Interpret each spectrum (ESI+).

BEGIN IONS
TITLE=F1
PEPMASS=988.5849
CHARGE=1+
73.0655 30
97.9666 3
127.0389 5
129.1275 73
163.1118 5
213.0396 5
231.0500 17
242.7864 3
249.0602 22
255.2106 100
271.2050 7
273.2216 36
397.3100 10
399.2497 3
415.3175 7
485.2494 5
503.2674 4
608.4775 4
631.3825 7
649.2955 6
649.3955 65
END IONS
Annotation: Fragments with one fitting formula: 129.1275 C8H17O+, 73.0655 C4H9O+. Eluted at 6.8 min.

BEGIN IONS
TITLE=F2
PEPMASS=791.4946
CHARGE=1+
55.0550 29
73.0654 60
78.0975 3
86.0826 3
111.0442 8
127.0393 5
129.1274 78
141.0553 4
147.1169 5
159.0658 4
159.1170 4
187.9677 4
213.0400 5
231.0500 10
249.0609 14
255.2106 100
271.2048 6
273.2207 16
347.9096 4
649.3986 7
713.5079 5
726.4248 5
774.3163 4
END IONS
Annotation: Fragments with one fitting formula: 147.1169 C11H15+, 111.0442 C6H7O2+, 73.0654 C4H9O+, 55.0550 C4H7+. Eluted at 6.8 min.

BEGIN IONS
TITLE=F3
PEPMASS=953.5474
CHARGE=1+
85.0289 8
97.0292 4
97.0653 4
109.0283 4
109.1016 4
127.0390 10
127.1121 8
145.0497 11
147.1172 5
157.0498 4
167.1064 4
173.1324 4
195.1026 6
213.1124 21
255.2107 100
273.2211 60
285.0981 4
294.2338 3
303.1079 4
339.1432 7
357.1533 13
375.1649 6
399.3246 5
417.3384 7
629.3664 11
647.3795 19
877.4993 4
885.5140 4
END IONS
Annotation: Fragments with one fitting formula: 147.1172 C11H15+, 127.1121 C8H15O+, 85.0289 C4H5O2+. Eluted at 6.9 min.

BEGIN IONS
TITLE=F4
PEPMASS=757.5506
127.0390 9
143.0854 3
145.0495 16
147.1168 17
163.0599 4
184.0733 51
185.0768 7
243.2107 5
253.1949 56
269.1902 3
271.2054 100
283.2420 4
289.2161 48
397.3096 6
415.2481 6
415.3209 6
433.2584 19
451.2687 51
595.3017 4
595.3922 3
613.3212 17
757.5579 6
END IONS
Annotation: Tentative formulas, best first: C41H78N2O8P+ (score 0.13, explains 92%). Fragments with one fitting formula: 147.1168 C11H15+. Eluted at 6.9 min.

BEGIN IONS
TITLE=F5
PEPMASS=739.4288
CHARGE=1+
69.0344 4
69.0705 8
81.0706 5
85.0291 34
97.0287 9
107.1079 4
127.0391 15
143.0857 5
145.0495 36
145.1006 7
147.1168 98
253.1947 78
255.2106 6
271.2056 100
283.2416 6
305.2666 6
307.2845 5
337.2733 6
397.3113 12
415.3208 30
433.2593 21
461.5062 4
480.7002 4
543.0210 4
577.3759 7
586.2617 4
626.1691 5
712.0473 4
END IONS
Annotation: Tentatively Funkioside C, CC1CCC2(OC1)OC1CC3C4CC=C5CC(OC6OC(CO)C(OC7OC(CO)C(O)C(O)C7O)C(O)C6O)CCC5(C)C4CCC3(C)C1C2C or a related isomer (C39H62O13, [M+H]+). Confidence 0.51. Eluted at 7.0 min.
Chance of each structure: Funkioside C, CC1CCC2(OC1)OC1CC3C4CC=C5CC(OC6OC(CO)C(OC7OC(CO)C(O)C(O)C7O)C(O)C6O)CCC5(C)C4CCC3(C)C1C2C as [M+H]+ 6% | Melongoside F, CC1CCC2(OC1)OC1CC3C4CC=C5CC(OC6OC(CO)C(O)C(O)C6OC6OC(CO)C(O)C(O)C6O)CCC5(C)C4CCC3(C)C1C2C as [M+H]+ 5% | CC1CCC2(OC1)OC1CC3C4CC=C5CC(OC6OC(CO)C(O)C(OC7OC(CO)C(O)C(O)C7O)C6O)CCC5(C)C4CCC3(C)C1C2C as [M+H]+ 3% | CC1CCC2(OC1)OC1C(O)C3C4CCC5CC(OC6OC(CO)C(O)C(O)C6OC6OC(CO)C(O)C(O)C6O)CCC5(C)C4CCC3(C)C1C2C as [M+H-H2O]+ 3% | CC(CCC1(O)OC2CC3C4CC=C5CC(OC6OC(CO)C(O)C(O)C6O)CCC5(C)C4CCC3(C)C2C1C)COC1OC(CO)C(O)C(O)C1O as [M+H-H2O]+ 3% | not listed 80%
Annotated peaks: 69.0705 C5H9+ | 81.0706 C6H9+ | 85.0291 C4H5O2+ | 97.0287 C5H5O2+ | 143.0857 C11H11+ | 145.0495 C6H9O4+ | 145.1006 C11H13+ | 147.1168 C11H15+ | 253.1947 C19H25+ | 255.2106 C19H27+ | 271.2056 C19H27O+ | 283.2416 C21H31+ | 337.2733 C21H37O3+ | 397.3113 C27H41O2+ | 415.3208 C27H43O3+ | 433.2593 C25H37O6+ | 577.3759 C33H53O8+

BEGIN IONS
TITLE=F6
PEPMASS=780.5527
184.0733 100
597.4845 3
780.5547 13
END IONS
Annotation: Ion formula C42H80NNaO8P+; adduct and structure open. This ion alone may not settle the call. Confidence 0.93. Eluted at 7.0 min.

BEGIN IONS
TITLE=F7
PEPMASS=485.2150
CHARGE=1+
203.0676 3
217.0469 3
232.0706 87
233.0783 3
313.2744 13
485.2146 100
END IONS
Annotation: Tentative formulas, best first: C20H38O11P+ (score 0.42, explains 94%). Eluted at 7.1 min.

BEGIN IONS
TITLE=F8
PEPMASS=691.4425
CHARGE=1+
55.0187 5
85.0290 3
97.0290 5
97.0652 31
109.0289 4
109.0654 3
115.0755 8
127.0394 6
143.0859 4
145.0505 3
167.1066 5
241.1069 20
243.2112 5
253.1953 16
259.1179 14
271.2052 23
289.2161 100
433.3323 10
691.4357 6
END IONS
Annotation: Best ion formula, uncertain: C39H63O10+. Confidence 0.51. Eluted at 7.1 min.
Annotated peaks: 55.0187 C3H3O+ | 97.0290 C5H5O2+ | 97.0652 C6H9O+ | 115.0755 C6H11O2+ | 167.1066 C10H15O2+ | 241.1069 C12H17O5+ | 243.2112 C18H27+ | 253.1953 C19H25+ | 259.1179 C12H19O6+ | 271.2052 C19H27O+ | 289.2161 C19H29O2+ | 433.3323 C27H45O4+ | 691.4357 C39H63O10+ (precursor)

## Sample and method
Species: Cordyline fruticosa
Instrument: Orbitrap Fusion
Material: leaf
Setting: botanical garden, adult live plants
Dataset: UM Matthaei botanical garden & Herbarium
Tags: Plant peptides
